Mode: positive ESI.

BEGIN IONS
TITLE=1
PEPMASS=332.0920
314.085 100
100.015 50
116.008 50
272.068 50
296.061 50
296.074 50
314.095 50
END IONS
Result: Ion formula probably C11H19NNaO9+. This ion alone may not settle the call. RT = 6.3 min.
Assigned peaks: 314.085 C11H17NNaO8+ loss of H2O

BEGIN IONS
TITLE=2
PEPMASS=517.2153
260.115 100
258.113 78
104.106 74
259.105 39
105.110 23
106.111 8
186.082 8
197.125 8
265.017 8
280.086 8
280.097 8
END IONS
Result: Ion formula probably C16H41N2O12P2+. The selected precursor is its M+2 isotope peak. RT = 6.3 min

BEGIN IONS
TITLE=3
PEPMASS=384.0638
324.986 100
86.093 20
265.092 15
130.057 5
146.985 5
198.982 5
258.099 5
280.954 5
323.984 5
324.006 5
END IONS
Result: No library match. Ranked ion formulas (unconfirmed): C16H13F3N3O3S+, score 0.87. Assuming C16H13F3N3O3S+: fragments: 324.986 C13H4F3N2O3S+, 324.006 C13H5F3N3O2S+, 265.092 C14H12F3N2+, 198.982 C9H2F3S+, 146.985 C3H3N2O3S+. RT = 6.3 min

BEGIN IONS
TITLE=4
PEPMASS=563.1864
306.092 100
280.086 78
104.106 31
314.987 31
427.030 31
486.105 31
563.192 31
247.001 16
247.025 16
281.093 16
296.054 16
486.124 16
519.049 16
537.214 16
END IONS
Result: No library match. Formula: undetermined. Fragments with one fitting formula: 104.106 C5H14NO+. Possible markers: 104.106 (choline). RT = 6.3 min

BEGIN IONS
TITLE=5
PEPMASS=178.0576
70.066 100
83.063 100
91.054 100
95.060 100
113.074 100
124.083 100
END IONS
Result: Ion formula probably C6H9N3NaO2+. This ion alone may not settle the call. Some main peaks are unassigned, so the spectrum may be mixed. RT = 6.3 min

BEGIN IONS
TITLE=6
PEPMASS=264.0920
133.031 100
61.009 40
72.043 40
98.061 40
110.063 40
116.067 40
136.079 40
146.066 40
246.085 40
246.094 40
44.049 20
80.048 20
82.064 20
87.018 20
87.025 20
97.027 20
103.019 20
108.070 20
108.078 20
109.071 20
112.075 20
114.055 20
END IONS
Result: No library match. Formula: undetermined. Fragments with one fitting formula: 114.055 C5H8NO2+, 98.061 C5H8NO+, 44.049 C2H6N+. RT = 6.4 min

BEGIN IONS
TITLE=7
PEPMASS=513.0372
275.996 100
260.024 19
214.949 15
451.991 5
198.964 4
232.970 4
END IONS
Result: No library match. Ranked ion formulas (unconfirmed): C12H20N4NaO13P2+, score 0.46. RT = 6.4 min

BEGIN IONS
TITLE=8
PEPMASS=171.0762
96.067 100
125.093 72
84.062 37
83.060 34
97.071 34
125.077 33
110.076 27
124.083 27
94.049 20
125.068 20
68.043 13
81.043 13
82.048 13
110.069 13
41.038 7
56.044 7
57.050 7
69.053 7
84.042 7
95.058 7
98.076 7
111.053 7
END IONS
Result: Likely formula C7H10N2O3 ([M+H]+, ion C7H11N2O3+). Some main peaks are unassigned, so the spectrum may be mixed. RT = 6.5 min

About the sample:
Species: Homo sapiens
MS platform: ABI Sciex 6600 TripleTOF
Genotype: wild type
Strain: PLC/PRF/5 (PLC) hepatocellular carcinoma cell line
Material: Cultured cells
Sample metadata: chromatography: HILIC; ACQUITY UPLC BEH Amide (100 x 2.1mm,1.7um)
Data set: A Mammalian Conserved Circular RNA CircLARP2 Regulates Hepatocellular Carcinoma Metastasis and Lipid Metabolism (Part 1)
